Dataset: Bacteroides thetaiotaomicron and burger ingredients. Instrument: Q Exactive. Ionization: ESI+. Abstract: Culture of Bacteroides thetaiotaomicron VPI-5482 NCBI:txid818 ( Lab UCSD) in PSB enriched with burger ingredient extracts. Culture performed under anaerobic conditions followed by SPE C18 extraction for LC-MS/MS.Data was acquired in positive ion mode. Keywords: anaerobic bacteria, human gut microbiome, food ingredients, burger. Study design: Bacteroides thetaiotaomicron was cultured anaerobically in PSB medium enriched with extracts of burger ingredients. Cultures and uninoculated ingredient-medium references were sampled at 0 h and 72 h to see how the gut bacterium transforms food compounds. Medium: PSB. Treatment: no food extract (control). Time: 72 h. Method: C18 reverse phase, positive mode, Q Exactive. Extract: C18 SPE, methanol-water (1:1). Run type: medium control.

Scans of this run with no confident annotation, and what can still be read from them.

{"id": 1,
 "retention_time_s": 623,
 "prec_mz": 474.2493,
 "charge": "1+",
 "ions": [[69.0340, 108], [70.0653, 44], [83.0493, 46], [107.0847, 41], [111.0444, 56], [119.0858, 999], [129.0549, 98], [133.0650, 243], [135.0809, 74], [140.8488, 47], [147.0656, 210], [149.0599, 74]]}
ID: Tentative formulas, best first: C26H36NO7+ 0.79. Assuming C26H36NO7+: main product ions: 149.0599 C9H9O2+, 147.0656 C6H11O4+, 135.0809 C9H11O+, 133.0650 C9H9O+, 129.0549 C6H9O3+, 119.0858 C9H11+, 111.0444 C6H7O2+, 107.0847 C8H11+, 83.0493 C5H7O+, 69.0340 C4H5O+.

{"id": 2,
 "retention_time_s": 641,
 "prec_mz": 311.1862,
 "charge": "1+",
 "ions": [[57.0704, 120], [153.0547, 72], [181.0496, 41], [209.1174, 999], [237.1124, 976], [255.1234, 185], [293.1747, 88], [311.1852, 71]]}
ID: Likely formula C17H26O5 ([M+H]+, ion C17H27O5+). Confidence 0.88.
Peaks: m/z 311.1852 C17H27O5+ precursor; m/z 293.1747 C17H25O4+ (loss of H2O); m/z 255.1234 C13H19O5+ (loss of C4H8); m/z 237.1124 C13H17O4+ (loss of C4H10O); m/z 209.1174 C12H17O3+ (loss of C5H10O2); m/z 181.0496 C9H9O4+ (loss of C8H18O); m/z 153.0547 C8H9O3+ (loss of C9H18O2); m/z 57.0704 C4H9+

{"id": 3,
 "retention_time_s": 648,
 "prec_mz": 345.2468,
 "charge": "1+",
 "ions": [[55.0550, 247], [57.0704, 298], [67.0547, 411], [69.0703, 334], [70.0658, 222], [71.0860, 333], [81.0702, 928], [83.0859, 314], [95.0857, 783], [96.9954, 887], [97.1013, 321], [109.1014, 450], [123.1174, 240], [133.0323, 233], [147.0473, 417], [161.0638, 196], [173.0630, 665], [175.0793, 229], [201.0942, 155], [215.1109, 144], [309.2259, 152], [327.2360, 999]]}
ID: Losses from the precursor: H2O to 327.2360, 2 H2O to 309.2259. Small ions: 123.1174 C9H15+, 109.1014 C8H13+, 97.1013 C7H13+, 95.0857 C7H11+, 83.0859 C6H11+, 81.0702 C6H9+, 71.0860 C5H11+, 70.0658 C4H8N+, 69.0703 C5H9+, 67.0547 C5H7+, 57.0704 C4H9+, 55.0550 C4H7+.

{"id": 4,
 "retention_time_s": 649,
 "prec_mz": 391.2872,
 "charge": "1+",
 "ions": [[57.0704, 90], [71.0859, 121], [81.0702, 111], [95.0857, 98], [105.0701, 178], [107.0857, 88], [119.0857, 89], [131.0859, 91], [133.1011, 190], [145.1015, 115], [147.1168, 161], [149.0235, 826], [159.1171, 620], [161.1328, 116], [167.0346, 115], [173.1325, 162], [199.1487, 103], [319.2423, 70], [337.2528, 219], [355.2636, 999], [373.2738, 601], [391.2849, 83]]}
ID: Likely cholic acid, CC(CCC(=O)O)C1CCC2C3C(O)CC4CC(O)CCC4(C)C3CC(O)C12C or a close isomer (C24H40O5, [M+H-H2O]+). Confidence 0.80.
Chance of each structure: cholic acid, CC(CCC(=O)O)C1CCC2C3C(O)CC4CC(O)CCC4(C)C3CC(O)C12C as [M+H-H2O]+ (45%); 3beta-Hydroxy-11-oxo-5beta-cholan-24-oic Acid, CC(CCC(=O)O)C1CCC2C3CCC4CC(O)CCC4(C)C3C(=O)CC12C as [M+H]+ (5%); 3alpha,12beta-Dihydroxy-5beta-chol-9(11)-en-24-oic Acid, CC(CCC(=O)O)C1CCC2C3CCC4CC(O)CCC4(C)C3=CC(O)C12C as [M+H]+ (5%); none of these (45%)
Peaks: m/z 391.2849 C24H39O4+ precursor; m/z 373.2738 C24H37O3+ (loss of H2O); m/z 355.2636 C24H35O2+ (loss of 2 H2O); m/z 337.2528 C24H33O+ (loss of 3 H2O); m/z 319.2423 C24H31+ (loss of H8O4); m/z 199.1487 C15H19+ (loss of C9H20O4); m/z 173.1325 C13H17+; m/z 167.0346 C8H7O4+; m/z 161.1328 C12H17+; m/z 159.1171 C12H15+; m/z 149.0235 C8H5O3+; m/z 147.1168 C11H15+; m/z 145.1015 C11H13+; m/z 133.1011 C10H13+; m/z 131.0859 C10H11+; m/z 119.0857 C9H11+; m/z 107.0857 C8H11+; m/z 105.0701 C8H9+; m/z 95.0857 C7H11+; m/z 81.0702 C6H9+; m/z 71.0859 C5H11+; m/z 57.0704 C4H9+

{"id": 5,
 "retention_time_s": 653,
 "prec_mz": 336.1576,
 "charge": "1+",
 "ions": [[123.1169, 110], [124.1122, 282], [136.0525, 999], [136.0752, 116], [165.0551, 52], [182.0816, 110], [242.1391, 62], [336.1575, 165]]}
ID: Ion formula probably C15H27ClNO5+. Confidence 0.50.
Chance of each structure for C15H26ClNO5 [M+H]+: CC1(C)CC(OC(=O)CCC(=O)O)CC(C)(C)N1OCCCl (in silico) (15%); none of these (85%)
Peaks: m/z 336.1575 C15H27ClNO5+ precursor; m/z 242.1391 C12H20NO4+ (loss of C3H7ClO); m/z 182.0816 C9H12NO3+ (loss of C6H15ClO2); m/z 165.0551 C9H9O3+ (loss of C6H18ClNO2); m/z 136.0752 C8H10NO+; m/z 136.0525 C5H11ClNO+; m/z 124.1122 C8H14N+; m/z 123.1169 C9H15+

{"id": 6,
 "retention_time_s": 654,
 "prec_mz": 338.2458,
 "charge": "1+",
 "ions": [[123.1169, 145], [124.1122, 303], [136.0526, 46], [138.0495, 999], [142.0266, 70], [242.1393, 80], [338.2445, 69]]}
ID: Small ions: 124.1122 C8H14N+, 123.1169 C9H15+.

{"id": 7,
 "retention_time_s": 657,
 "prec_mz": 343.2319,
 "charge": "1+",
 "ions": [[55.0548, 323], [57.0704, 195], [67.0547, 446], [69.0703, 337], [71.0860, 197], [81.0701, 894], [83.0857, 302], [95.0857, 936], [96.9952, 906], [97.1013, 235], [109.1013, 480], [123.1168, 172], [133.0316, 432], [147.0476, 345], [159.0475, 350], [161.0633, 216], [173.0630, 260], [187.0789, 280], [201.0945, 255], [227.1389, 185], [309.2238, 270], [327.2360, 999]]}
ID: Small ions: 123.1168 C9H15+, 109.1013 C8H13+, 97.1013 C7H13+, 95.0857 C7H11+, 83.0857 C6H11+, 81.0701 C6H9+, 71.0860 C5H11+, 69.0703 C5H9+, 67.0547 C5H7+, 57.0704 C4H9+, 55.0548 C4H7+.

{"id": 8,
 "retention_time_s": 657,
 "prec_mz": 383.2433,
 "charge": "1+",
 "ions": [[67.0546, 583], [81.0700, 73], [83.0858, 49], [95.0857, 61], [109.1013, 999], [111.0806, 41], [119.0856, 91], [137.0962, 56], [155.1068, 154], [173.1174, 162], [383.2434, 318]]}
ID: Ion formula probably C21H35O6+. A better scan would help confirm this. Confidence 0.88.
Peaks: m/z 383.2434 C21H35O6+ precursor; m/z 173.1174 C9H17O3+; m/z 155.1068 C9H15O2+; m/z 137.0962 C9H13O+; m/z 119.0856 C9H11+; m/z 111.0806 C7H11O+; m/z 109.1013 C8H13+; m/z 95.0857 C7H11+; m/z 83.0858 C6H11+; m/z 81.0700 C6H9+; m/z 67.0546 C5H7+
